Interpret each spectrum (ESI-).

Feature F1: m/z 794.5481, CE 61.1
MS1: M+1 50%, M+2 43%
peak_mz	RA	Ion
281.2474	10000	C18H33O2-
168.0419	8916
255.2315	6538	C16H31O2-
283.2606	2079	C18H35O2-
282.2514	1790
256.2319	1130
279.2297	797	C18H31O2-
224.0663	532
280.2380	494
284.2637	418
419.9822	387
305.2414	282
560.0015	264
169.0449	264
Result: A weak lead: PC 34:1, C42H82NO8P, [M+Cl]-. Elutes at 712 s.

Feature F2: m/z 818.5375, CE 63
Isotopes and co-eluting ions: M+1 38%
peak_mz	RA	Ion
279.2314	10000	C18H31O2-
255.2318	8999	C16H31O2-
305.2466	5757	C20H33O2-
281.2484	4453
168.0409	3542
256.2356	2964
280.2346	2871
303.2335	2179
283.2617	1477	C18H35O2-
306.2522	1183
282.2518	1131
304.2332	851
281.2056	743
152.9951	741
Result: Ion formula probably C44H82ClNO8P-. Elutes at 670 s.

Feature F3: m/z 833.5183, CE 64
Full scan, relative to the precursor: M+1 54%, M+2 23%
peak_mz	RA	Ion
255.2317	10000	C16H31O2-
279.2310	7549	C18H31O2-
241.0103	4001	C6H10O8P-
152.9939	2957	C3H6O5P-
281.2465	2220	C18H33O2-
256.2359	1879
280.2339	1271
223.0002	1085	C6H8O7P-
283.2603	482	C18H35O2-
253.2177	458
254.2193	306
281.2064	285
259.0194	279
242.0095	276
Result: C43H78O13P-; most likely C43H79O13P as [M-H]-. No structure assigned. Class: Glycerophospholipids. A better scan would help confirm this. Elutes at 655 s.

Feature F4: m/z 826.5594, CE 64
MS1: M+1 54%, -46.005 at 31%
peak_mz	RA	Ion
279.2312	10000	C18H31O2-
255.2328	7583
168.0419	7197	C4H11NO4P-
303.2319	4990	C20H31O2-
305.2476	3831	C20H33O2-
283.2597	3420
281.2464	2646	C18H33O2-
306.2490	1450
331.2617	1344	C22H35O2-
256.2315	1210
224.0683	1201	C7H15NO5P-
304.2361	1179
280.2317	1096
259.2399	828	C19H31-
Result: Ion formula probably C45H81NO10P-. Class: Glycerophospholipids. Elutes at 693 s.

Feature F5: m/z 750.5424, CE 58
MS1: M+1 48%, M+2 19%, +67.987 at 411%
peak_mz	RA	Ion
168.0425	10000	C4H11NO4P-
303.2306	7280	C20H31O2-
140.0120	6953
331.2636	2866
196.0377	2708
267.2681	2072	C18H35O-
304.2332	2006
255.2295	1840	C16H31O2-
239.2348	1577	C16H31O-
464.2987	1384
305.2437	1343
169.0436	1310
306.2185	1252
170.0464	1203
Result: A weak lead: PE O-38:5, C43H78NO7P, [M-H]-. A better scan would help confirm this. Elutes at 662 s.

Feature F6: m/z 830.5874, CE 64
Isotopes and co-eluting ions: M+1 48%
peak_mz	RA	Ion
168.0422	10000	C4H11NO4P-
279.2305	5200	C18H31O2-
283.2639	2405
281.2457	1990	C18H33O2-
303.2296	933	C20H31O2-
307.2627	801	C20H35O2-
280.2350	778
305.2469	584	C20H33O2-
284.2654	556
255.2331	489
331.2637	438
224.0660	430
282.2502	389
333.2848	339
Result: Probably PC 36:2, C44H84NO8P, as [M+HCOO]-. Elutes at 709 s.

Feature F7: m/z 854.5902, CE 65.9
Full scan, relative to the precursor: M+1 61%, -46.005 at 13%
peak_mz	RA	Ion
168.0424	10000	C4H11NO4P-
283.2614	2319	C18H35O2-
305.2450	1896	C20H33O2-
303.2305	1564	C20H31O2-
224.0690	574	C14H10NO2-
331.2589	494
304.2368	398
284.2634	375
259.2427	345
434.9781	321
279.2315	312
250.9931	306
152.9963	288
306.2496	260
Result: Ion formula probably C47H85NO10P-. A better scan would help confirm this. Elutes at 706 s.

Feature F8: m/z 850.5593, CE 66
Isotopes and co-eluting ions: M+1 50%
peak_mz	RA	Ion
255.2309	10000	C16H31O2-
168.0413	8535	C4H11NO4P-
279.2322	6748	C18H31O2-
283.2631	5967	C18H35O2-
281.2469	3354	C18H33O2-
149.0599	3220	C9H9O2-
303.2312	2703	C20H31O2-
224.0683	2566	C7H15NO5P-
256.2363	1868
152.9965	1771
305.2512	1699
329.2483	1215
280.2310	977
307.2606	900	C20H35O2-
Result: C47H81NO10P-; most likely C46H80NO8P as [M+HCOO]-. No structure assigned. Class: Glycerophospholipids. A better scan would help confirm this. Elutes at 684 s.

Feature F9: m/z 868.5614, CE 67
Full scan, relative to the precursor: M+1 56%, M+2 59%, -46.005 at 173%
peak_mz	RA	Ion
283.2623	10000	C18H35O2-
284.2651	2330
281.2480	2278
168.0414	1644
224.0681	1594
279.2351	1127
307.2593	823	C18H36NaO2-
329.2431	690	C20H34NaO2-
327.2275	674
303.2297	647
282.2321	545
135.1173	545	C10H15-
165.0553	522	C9H9O3-
163.0731	494	C8H12NaO2-
Result: Ion formula probably C45H84NNaO11P-. This ion alone may not settle the call. Elutes at 679 s.

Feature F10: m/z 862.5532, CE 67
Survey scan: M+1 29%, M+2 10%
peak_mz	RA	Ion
283.2626	10000	C18H35O2-
279.2321	9619	C18H31O2-
280.2355	6841
284.2656	5830
241.0107	5698	C6H10O8P-
152.9942	3914	C3H6O5P-
281.2487	3267
242.0141	2173
282.2479	1906
222.9992	1252	C6H8O7P-
168.0408	966	C4H11NO4P-
285.2679	804
297.0300	459	C16H10O4P-
224.0047	454
Result: A weak lead: PE 42:7, C47H80NO8P, [M+HCOO]-. Elutes at 665 s.

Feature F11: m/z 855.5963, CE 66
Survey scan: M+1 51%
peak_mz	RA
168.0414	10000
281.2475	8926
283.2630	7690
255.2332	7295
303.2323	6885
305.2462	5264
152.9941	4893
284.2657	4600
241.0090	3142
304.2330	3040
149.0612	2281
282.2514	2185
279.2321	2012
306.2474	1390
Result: Formula: undetermined. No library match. Elutes at 684 s.

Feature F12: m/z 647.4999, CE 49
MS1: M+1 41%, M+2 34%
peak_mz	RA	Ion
519.4761	10000	C34H63O3- (loss of C3H9ClO3)
537.4855	8062	C34H65O4- (loss of C3H7ClO2)
520.4788	3264
538.4917	2290
539.4935	912
518.4668	786
519.4101	546
202.0671	478
475.4798	447
620.0613	415
336.9950	412
224.0641	387
418.9661	375
378.9798	370
Result: Ion formula probably C37H72ClO6-. This ion alone may not settle the call. Elutes at 653 s.

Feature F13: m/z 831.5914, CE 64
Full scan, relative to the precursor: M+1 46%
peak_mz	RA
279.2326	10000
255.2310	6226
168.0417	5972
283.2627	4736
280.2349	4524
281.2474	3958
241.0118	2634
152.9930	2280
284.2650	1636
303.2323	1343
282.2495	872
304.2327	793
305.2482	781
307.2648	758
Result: Probably PC 36:2, C44H84NO8P, as [M+HCOO]-. What was isolated is the M+1 isotope of that ion. Elutes at 684 s.

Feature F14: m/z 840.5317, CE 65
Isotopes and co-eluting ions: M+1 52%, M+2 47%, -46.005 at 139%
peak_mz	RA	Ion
255.2305	10000	C16H31O2-
279.2306	4836	C18H31O2-
168.0412	4006	C4H11NO4P-
303.2332	3247
281.2445	2683
224.0668	2588	C7H15NO5P-
256.2323	1646
280.2357	1487
438.9769	667
304.2337	601
132.0404	587
253.2143	576	C16H29O2-
135.1183	571
282.2500	562
Result: Ion formula probably C45H79NO11P-. Elutes at 654 s.

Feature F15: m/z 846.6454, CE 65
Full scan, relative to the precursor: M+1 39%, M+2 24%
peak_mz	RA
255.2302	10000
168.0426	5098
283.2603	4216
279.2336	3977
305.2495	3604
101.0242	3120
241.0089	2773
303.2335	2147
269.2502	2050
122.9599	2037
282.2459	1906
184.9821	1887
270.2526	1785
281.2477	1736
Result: Formula: undetermined. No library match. Elutes at 665 s.

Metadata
Sample origin: Homo sapiens
Mass spectrometer: Agilent 6550 QTOF
Clinical group: unexplained infertility
Method: RPLC negative mode
Material: follicular fluid
Sample metadata: fertility status: UI; sample source: Follicular fluid
Dataset: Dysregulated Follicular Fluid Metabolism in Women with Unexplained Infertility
